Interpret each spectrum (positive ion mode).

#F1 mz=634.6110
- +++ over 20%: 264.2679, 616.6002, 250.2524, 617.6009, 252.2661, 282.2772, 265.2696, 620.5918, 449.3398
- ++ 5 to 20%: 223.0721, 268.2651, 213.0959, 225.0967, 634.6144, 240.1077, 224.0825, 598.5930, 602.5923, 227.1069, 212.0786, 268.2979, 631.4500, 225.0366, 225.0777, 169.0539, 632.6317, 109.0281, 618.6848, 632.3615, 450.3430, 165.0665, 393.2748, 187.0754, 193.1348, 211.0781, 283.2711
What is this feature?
Probably Cer 41:2;O2, C41H79NO3, as [M+H]+. Retention time: 868 s.
Peak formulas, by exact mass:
  634.6144 C41H80NO3+ (precursor)
  620.5918 C40H78NO3+ (loss of CH2)
  616.6002 C41H78NO2+ (loss of H2O)
  602.5923 C40H76NO2+ (loss of CH4O)
  598.5930 C41H76NO+ (loss of 2 H2O)
  282.2772 C18H36NO+
  268.2979 C18H38N+
  268.2651 C17H34NO+
  264.2679 C18H34N+
  252.2661 C17H34N+
  250.2524 C17H32N+
  109.0281 C6H5O2+

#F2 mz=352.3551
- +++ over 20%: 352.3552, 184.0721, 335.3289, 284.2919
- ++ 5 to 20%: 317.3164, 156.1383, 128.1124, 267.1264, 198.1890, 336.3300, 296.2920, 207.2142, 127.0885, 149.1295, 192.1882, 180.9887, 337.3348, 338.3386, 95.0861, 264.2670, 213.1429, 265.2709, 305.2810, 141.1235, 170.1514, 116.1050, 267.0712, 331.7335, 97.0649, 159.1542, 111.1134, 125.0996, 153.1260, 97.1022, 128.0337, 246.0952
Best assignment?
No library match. Formula: undetermined. Precursor loses NH3 to 335.3289, H2O + NH3 to 317.3164, C4H8 to 296.2920, C5H8 to 284.2919. Fragments with one fitting formula: 97.1022 C7H13+, 95.0861 C7H11+. Retention time: 818 s.

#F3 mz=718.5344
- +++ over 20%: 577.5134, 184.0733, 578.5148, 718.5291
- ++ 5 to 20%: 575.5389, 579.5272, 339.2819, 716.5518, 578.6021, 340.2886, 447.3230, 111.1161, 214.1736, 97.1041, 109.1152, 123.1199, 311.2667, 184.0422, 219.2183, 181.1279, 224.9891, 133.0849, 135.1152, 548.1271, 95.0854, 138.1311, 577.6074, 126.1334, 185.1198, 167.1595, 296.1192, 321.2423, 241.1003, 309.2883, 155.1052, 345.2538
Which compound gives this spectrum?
Ion formula probably C39H77NO8P+. Retention time: 809 s.
Peak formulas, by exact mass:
  718.5291 C39H77NO8P+ (precursor)
  575.5389 C38H71O3+
  447.3230 C24H48O5P+
  321.2423 C20H33O3+
  155.1052 C9H15O2+
  135.1152 C10H15+
  111.1161 C8H15+
  95.0854 C7H11+

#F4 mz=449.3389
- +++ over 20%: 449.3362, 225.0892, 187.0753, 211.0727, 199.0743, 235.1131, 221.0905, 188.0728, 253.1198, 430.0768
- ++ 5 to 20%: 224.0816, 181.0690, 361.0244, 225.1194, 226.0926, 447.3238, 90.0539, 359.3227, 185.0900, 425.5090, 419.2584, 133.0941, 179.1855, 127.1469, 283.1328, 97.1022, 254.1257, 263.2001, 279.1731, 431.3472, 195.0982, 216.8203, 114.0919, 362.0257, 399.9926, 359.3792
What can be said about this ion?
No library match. Formula: undetermined. Fragments with one fitting formula: 127.1469 C9H19+, 97.1022 C7H13+, 90.0539 C3H8NO2+. Retention time: 808 s.

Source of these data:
Source given for the study: mixed oral bacterial isolates
MS platform: maXis
Run details: material: biofilm extract; medium: SHI medium with sucrose
Data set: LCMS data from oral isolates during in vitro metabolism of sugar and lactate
Keywords: oral bacteria
MassIVE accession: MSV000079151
